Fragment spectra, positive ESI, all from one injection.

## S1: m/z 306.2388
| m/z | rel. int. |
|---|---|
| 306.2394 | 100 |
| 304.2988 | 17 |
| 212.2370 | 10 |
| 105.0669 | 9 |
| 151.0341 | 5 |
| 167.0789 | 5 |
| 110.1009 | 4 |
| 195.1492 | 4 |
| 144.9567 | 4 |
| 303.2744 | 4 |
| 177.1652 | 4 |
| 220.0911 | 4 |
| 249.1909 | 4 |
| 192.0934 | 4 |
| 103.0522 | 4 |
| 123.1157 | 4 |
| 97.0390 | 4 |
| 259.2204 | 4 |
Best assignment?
Tentative composition C17H33NNaO2+. Another ion of the same compound would help confirm this. Retention 602 s.

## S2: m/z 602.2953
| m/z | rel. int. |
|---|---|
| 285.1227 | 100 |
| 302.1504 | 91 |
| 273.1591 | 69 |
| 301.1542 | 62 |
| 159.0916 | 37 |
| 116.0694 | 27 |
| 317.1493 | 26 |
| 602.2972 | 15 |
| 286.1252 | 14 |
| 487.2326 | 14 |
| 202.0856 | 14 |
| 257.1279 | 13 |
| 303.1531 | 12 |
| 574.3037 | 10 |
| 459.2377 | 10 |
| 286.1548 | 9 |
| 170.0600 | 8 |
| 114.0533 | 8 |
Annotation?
Likely formula C33H39N5O6 ([M+H]+, ion C33H40N5O6+). Retention 478 s.
Peak assignments: 602.2972: precursor; 487.2326: C28H31N4O4+ (C5H9NO2 lost); 202.0856: C12H12NO2+; 170.0600: C11H8NO+; 159.0916: C10H11N2+; 116.0694: C5H10NO2+; 114.0533: C5H8NO2+

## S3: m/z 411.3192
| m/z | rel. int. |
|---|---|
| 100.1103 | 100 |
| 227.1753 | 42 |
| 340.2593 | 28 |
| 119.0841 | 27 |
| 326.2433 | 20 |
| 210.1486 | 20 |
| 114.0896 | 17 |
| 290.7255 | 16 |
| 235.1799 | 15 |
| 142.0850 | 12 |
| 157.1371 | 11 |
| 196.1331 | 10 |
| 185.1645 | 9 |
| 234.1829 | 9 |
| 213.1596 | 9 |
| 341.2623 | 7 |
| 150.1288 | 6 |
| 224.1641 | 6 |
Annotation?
Formula candidates: C23H43N2O4+ (88% of fragment height). Top candidate: [M+H]+ of C23H42N2O4. Under C23H43N2O4+: assigned ions: 340.2593 C23H34NO+, 326.2433 C22H32NO+, 235.1799 C14H23N2O+, 234.1829 C15H24NO+, 227.1753 C12H23N2O2+, 224.1641 C13H22NO2+, 210.1486 C12H20NO2+, 196.1331 C11H18NO2+, 185.1645 C10H21N2O+, 142.0850 C7H12NO2+, 119.0841 C9H11+, 114.0896 C6H12NO+, 100.1103 C6H14N+. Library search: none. Retention 551 s.

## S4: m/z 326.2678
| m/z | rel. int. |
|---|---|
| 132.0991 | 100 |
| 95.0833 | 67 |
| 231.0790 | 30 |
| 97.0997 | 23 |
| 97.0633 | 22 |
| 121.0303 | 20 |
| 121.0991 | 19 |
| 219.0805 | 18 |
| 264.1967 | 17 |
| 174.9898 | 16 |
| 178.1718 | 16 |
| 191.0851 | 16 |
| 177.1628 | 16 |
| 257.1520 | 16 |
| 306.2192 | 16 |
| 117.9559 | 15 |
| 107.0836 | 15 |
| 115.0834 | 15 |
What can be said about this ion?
Tentative composition C19H36NO3+. Retention 600 s.

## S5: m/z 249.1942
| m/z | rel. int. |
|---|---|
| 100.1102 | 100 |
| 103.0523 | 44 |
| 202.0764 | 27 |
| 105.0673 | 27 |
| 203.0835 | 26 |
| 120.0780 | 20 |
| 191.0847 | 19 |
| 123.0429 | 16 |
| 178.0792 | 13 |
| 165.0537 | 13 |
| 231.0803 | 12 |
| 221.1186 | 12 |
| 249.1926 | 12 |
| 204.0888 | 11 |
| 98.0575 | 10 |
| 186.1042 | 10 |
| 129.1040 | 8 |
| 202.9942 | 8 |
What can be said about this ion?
Small ions: 100.1102 C6H14N+. Formula candidates: C15H25N2O+ (39% of fragment height). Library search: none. Retention 577 s.

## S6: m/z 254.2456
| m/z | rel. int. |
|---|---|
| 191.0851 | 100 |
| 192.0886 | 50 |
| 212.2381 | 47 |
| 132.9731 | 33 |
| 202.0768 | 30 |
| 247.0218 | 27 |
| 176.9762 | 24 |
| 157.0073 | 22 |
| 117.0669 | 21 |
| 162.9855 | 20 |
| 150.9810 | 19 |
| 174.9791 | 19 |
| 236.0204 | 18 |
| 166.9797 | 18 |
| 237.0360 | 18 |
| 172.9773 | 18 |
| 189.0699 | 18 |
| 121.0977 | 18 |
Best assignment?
Tentative composition C16H32NO+. This scan alone may not settle the call. Much of the strong signal is not assigned to this ion. Retention 611 s.

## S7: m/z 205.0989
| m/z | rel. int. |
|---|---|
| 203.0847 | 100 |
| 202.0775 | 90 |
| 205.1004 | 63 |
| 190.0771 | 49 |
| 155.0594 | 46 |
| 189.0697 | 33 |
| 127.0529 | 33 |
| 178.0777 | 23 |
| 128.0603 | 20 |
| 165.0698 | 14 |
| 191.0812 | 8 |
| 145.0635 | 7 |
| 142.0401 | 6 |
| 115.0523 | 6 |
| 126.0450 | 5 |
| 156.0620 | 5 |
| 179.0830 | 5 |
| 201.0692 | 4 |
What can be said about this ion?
Tentative composition C16H13+. Retention 558 s.

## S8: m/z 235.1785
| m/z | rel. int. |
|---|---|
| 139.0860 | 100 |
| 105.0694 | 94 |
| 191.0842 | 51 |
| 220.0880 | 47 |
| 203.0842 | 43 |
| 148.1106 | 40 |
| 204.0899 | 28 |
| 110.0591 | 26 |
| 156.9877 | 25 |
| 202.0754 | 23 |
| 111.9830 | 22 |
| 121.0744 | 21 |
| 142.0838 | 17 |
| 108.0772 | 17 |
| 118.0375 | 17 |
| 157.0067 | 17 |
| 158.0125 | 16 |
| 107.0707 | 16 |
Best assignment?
Tentative composition C14H23N2O+. This scan alone may not settle the call. Much of the strong signal is not assigned to this ion. Retention 481 s.

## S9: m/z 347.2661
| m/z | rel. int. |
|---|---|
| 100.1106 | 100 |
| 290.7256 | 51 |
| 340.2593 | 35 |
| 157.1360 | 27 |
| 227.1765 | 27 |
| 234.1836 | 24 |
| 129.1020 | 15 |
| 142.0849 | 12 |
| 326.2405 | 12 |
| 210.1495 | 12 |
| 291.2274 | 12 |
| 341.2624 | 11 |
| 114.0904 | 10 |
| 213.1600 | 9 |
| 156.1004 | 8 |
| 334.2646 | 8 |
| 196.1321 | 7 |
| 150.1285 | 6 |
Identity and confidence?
Small ions: 100.1106 C6H14N+. No formula scored well. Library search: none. Retention 549 s.

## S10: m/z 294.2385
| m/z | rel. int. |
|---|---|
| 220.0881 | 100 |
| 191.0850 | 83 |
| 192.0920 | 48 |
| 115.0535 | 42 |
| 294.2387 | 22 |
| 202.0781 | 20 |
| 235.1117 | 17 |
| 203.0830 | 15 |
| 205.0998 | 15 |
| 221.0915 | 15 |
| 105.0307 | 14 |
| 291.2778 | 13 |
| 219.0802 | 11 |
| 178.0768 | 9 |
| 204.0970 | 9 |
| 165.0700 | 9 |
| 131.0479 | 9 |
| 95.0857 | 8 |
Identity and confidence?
Tentative composition C18H32NO2+. This scan alone may not settle the call. Much of the strong signal is not assigned to this ion. Retention 611 s.

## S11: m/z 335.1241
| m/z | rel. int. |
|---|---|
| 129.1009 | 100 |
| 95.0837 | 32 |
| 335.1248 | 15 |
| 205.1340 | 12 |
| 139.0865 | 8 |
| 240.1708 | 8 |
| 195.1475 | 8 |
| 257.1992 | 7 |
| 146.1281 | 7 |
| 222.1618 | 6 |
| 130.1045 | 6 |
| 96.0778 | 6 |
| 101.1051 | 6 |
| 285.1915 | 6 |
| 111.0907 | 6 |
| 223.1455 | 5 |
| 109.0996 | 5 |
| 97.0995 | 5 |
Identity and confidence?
Small ions: 146.1281 C6H16N3O+, 101.1051 C5H13N2+. No formula scored well. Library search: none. Retention 547 s.

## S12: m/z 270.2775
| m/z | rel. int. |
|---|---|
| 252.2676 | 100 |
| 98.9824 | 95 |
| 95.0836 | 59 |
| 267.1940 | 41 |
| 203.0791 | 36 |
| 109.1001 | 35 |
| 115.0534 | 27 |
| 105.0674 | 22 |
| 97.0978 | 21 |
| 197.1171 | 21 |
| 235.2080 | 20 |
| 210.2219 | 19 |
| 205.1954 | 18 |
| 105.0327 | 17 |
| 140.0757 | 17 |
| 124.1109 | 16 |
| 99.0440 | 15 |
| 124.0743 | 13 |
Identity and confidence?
Tentative composition C17H36NO+. Much of the strong signal is not assigned to this ion. Retention 586 s.

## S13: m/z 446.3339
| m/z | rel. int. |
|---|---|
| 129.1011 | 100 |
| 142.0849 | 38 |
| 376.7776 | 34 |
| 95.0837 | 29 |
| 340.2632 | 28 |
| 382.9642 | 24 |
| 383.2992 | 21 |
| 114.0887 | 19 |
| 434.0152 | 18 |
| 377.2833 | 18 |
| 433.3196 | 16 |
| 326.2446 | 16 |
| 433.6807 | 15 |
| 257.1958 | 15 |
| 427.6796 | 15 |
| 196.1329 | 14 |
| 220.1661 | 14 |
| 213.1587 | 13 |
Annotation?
No formula scored well. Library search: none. Retention 574 s.

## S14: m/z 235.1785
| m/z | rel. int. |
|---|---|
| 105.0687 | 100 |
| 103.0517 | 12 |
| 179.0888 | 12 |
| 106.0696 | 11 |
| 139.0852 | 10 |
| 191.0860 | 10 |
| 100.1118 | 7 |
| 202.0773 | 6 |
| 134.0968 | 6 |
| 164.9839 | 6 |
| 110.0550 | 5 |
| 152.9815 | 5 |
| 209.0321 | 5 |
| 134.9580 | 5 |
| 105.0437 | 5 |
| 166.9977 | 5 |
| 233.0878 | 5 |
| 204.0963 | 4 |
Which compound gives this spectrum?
Small ions: 100.1118 C6H14N+. Formula candidates: C14H23N2O+ (41% of fragment height). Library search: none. Retention 511 s.

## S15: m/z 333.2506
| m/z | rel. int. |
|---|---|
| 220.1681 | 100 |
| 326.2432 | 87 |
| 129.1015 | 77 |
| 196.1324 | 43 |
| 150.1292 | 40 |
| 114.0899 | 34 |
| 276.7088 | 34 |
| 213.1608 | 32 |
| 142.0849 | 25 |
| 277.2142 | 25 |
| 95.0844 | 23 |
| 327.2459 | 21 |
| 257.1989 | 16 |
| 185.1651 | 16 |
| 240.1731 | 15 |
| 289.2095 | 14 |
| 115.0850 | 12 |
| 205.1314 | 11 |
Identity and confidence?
Small ions: 115.0850 C5H11N2O+. No formula scored well. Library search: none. Retention 554 s.

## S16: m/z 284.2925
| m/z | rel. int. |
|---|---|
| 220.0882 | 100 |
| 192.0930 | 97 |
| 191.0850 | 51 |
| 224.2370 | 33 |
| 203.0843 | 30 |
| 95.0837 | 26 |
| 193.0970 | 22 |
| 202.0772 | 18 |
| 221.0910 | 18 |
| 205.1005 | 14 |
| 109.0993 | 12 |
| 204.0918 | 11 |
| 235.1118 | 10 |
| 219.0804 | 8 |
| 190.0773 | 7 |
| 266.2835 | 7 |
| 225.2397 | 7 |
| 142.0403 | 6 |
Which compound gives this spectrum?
Tentative composition C18H38NO+. This scan alone may not settle the call. Much of the strong signal is not assigned to this ion. Retention 601 s.

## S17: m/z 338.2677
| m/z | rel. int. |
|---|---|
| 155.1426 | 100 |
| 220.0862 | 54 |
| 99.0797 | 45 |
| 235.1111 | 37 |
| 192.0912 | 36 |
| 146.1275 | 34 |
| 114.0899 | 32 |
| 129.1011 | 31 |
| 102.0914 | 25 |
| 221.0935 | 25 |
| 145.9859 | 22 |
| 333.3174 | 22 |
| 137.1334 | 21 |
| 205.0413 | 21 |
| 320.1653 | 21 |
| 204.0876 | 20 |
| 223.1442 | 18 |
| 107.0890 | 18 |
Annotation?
Tentative composition C20H36NO3+. Much of the strong signal is not assigned to this ion. Retention 604 s.

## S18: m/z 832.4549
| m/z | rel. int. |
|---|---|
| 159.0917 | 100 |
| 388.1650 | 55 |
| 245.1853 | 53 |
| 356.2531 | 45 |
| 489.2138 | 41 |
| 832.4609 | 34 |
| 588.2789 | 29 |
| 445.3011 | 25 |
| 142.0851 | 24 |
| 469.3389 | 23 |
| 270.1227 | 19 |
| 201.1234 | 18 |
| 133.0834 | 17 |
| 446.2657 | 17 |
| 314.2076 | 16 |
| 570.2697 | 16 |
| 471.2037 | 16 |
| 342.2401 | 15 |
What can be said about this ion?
Tentative composition C44H62N7O9+. Retention 555 s.
Peak assignments: 832.4609: precursor; 588.2789: C32H38N5O6+; 159.0917: C10H11N2+; 142.0851: C7H12NO2+

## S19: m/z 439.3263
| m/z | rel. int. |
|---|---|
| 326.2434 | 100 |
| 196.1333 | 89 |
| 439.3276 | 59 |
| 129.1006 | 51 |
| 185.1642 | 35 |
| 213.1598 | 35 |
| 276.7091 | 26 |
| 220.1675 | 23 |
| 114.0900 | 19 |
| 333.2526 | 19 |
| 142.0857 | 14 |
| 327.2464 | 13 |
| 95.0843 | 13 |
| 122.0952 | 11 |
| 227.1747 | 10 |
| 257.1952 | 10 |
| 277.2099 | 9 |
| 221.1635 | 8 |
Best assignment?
Formula candidates: C23H43N4O4+ (88% of fragment height). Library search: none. Retention 516 s.

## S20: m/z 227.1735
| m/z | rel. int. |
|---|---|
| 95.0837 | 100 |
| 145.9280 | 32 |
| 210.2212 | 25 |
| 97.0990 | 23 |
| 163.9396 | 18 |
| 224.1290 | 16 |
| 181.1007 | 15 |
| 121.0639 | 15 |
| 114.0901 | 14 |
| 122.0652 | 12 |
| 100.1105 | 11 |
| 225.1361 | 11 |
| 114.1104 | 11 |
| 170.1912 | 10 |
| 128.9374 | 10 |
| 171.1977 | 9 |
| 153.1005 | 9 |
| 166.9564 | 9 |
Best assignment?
Tentative composition C12H23N2O2+. The call may need more than this one scan. Retention 494 s.
Peak assignments: 153.1005: C8H13N2O+ (C4H10O lost); 121.0639: C8H9O+ (C4H14N2O lost); 114.0901: C6H12NO+ (C6H11NO lost); 100.1105: C6H14N+ (C6H9NO2 lost); 97.0990: C7H13+ (C5H10N2O2 lost); 95.0837: C7H11+ (C5H12N2O2 lost)

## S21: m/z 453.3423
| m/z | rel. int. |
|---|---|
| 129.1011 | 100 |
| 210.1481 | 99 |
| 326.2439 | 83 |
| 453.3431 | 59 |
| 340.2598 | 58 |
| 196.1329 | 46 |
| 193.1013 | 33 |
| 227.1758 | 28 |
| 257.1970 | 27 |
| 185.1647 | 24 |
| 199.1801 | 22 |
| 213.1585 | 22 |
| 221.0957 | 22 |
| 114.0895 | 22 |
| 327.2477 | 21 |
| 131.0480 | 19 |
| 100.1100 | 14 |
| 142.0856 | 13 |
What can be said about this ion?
Small ions: 100.1100 C6H14N+. Formula candidates: C24H45N4O4+ (97% of fragment height). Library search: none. Retention 497 s.

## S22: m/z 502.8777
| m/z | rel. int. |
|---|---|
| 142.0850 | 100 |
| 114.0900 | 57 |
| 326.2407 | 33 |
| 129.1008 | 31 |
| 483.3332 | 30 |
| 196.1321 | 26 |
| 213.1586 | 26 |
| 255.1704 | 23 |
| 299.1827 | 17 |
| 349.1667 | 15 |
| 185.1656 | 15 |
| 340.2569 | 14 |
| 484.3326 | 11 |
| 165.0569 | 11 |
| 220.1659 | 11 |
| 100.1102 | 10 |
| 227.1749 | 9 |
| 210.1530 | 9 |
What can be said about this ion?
Small ions: 100.1102 C6H14N+. No formula scored well. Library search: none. Retention 605 s.

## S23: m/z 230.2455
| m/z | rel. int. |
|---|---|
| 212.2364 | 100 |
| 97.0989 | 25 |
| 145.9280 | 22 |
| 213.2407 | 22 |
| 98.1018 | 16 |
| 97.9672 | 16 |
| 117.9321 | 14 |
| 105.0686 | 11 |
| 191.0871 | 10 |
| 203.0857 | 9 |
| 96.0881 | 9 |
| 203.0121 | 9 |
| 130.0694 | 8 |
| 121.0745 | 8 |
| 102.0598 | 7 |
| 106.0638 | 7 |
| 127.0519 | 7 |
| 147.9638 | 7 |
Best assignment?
Tentative composition C14H32NO+. Retention 517 s.
Peak assignments: 212.2364: C14H30N+ (H2O lost); 97.0989: C7H13+ (C7H19NO lost)

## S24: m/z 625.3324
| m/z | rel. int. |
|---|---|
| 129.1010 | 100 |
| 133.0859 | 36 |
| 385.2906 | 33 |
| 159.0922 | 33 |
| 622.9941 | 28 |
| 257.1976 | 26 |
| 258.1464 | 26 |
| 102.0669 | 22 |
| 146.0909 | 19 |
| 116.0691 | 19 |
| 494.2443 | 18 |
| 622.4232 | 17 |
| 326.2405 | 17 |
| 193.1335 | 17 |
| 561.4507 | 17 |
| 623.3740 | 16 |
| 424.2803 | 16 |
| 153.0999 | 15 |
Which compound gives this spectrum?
Tentative composition C32H50KN4O6+. Another ion of the same compound would help confirm this. Retention 456 s.
Peak assignments: 494.2443: C31H37KNO2+ (CH13N3O4 lost); 153.0999: C8H13N2O+; 146.0909: C5H12N3O2+; 116.0691: C5H10NO2+

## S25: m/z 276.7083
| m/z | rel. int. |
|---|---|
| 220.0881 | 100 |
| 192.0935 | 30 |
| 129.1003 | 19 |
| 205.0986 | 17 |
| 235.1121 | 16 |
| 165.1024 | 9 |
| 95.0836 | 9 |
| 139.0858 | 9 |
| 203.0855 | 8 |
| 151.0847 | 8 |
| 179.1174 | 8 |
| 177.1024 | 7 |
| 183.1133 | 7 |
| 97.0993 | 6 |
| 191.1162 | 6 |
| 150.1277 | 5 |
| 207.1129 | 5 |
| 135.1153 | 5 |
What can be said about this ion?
No formula scored well. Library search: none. Retention 451 s.

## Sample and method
Sample origin: Xenorhabdus
MS platform: impact
Preparation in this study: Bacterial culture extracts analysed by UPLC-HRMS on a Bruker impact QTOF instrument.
Title: Xenorhabdus Photorhabdus GoetheUni
